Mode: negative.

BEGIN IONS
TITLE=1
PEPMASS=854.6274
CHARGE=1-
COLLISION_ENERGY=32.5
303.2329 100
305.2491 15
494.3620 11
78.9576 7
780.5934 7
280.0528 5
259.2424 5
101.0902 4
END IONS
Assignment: Fragment formulas: 303.2329 C20H31O2-, 259.2424 C19H31-. Probably PC O-38:4, C46H86NO7P, as [M+CH3COO]-. tR 202 s.

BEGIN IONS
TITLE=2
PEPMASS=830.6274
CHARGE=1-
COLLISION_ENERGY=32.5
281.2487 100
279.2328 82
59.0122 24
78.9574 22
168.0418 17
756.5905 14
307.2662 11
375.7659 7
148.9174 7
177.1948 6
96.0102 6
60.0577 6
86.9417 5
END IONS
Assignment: Fragment formulas: 756.5905 C43H83NO7P-, 281.2487 C18H33O2-, 279.2328 C18H31O2-, 168.0418 C4H11NO4P-. Ion C46H89NO9P-, likely [M+CH3COO]- of C44H86NO7P; structure open. Likely class: Glycerophospholipids. tR 202 s.

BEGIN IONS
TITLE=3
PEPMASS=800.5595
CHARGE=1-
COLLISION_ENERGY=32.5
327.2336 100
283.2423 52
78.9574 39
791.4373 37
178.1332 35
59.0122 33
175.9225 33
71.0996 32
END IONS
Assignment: Tentative composition C45H80NNaO7P-. This ion alone may not settle the call. tR 203 s.

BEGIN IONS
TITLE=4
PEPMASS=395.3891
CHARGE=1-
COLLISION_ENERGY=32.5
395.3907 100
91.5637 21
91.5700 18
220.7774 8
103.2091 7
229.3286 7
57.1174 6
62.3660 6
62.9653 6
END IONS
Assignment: Tentative composition C26H51O2-. A better scan would help confirm this. tR 203 s.

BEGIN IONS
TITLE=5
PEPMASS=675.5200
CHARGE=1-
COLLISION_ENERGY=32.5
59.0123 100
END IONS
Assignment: Tentative composition C41H71O7-. A better scan would help confirm this. Some main peaks are unassigned, so the spectrum may be mixed. tR 203 s.

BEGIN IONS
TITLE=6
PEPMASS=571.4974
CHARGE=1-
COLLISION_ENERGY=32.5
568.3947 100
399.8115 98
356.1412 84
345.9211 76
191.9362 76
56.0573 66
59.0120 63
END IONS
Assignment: The ion is C34H68ClN2O2-. This ion alone may not settle the call. Some main peaks are unassigned, so the spectrum may be mixed. tR 203 s.

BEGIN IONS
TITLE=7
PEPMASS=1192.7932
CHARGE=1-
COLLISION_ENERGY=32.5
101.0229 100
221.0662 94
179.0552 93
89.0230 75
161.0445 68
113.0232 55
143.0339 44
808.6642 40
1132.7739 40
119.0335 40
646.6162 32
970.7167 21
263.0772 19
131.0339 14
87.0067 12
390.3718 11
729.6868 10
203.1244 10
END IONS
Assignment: Assigned ions: 221.0662 C8H13O7-, 179.0552 C6H11O6-, 161.0445 C6H9O5-, 113.0232 C5H5O3-. The ion is C62H114NO20-. tR 204 s.

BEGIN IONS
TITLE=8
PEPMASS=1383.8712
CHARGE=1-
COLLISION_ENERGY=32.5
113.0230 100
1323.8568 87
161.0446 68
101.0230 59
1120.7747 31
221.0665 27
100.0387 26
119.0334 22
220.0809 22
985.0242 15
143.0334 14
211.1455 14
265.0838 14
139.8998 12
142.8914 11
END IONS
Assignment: Tentative composition C69H127N2O25-. The call may need more than this one scan. tR 204 s.

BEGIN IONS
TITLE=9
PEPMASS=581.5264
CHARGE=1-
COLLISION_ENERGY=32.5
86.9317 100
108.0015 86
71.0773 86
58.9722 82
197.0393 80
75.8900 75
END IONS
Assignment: Tentative composition C35H69N2O4-. A better scan would help confirm this. Some main peaks are unassigned, so the spectrum may be mixed. tR 204 s.

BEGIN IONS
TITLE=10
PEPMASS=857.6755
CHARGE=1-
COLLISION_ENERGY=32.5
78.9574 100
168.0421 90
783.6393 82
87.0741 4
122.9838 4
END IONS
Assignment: The ion is C48H94N2O8P-. tR 204 s.

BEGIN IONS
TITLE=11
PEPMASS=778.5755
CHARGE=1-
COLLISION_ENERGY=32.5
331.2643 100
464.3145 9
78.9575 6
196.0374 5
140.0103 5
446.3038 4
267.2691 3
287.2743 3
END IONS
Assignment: Assigned ions: 464.3145 C23H47NO6P-, 331.2643 C22H35O2-, 196.0374 C5H11NO5P-. A weak lead: PE O-40:5, C45H82NO7P, [M-H]-. tR 206 s.

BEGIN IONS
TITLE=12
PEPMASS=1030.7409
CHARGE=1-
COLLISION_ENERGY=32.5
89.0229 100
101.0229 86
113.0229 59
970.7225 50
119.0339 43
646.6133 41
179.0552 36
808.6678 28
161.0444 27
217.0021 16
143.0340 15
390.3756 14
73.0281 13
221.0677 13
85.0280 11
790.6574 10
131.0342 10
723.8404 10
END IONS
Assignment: Fragment formulas: 646.6133 C42H80NO3-, 179.0552 C6H11O6-, 119.0339 C4H7O4-. The ion is C56H104NO15-. tR 206 s.

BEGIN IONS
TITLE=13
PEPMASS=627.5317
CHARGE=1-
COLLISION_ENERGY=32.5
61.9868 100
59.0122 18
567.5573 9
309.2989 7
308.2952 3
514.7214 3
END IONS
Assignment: Tentative composition C36H71N2O6-. This ion alone may not settle the call. Some main peaks are unassigned, so the spectrum may be mixed. tR 206 s.

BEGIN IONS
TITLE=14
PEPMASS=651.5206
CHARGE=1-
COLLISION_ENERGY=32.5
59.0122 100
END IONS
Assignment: Tentative composition C39H71O7-. A better scan would help confirm this. Some main peaks are unassigned, so the spectrum may be mixed. tR 206 s.

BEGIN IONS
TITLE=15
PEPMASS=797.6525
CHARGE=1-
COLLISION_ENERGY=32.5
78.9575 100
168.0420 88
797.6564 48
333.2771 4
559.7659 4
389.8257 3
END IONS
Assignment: Tentative composition C46H90N2O6P-. A better scan would help confirm this. tR 207 s.

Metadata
Organism: Homo sapiens
MS platform: Thermo Q Exactive Orbitrap
Clinical group: MSUD after liver transplant
Material: whole blood
Extract: methanol
Method: reversed-phase C18, negative mode
Run details: sample source: Whole blood; chromatography: Reversed phase; Phenomenex Kinetex C18 (30 x 2.1mm,1.7um)
Project: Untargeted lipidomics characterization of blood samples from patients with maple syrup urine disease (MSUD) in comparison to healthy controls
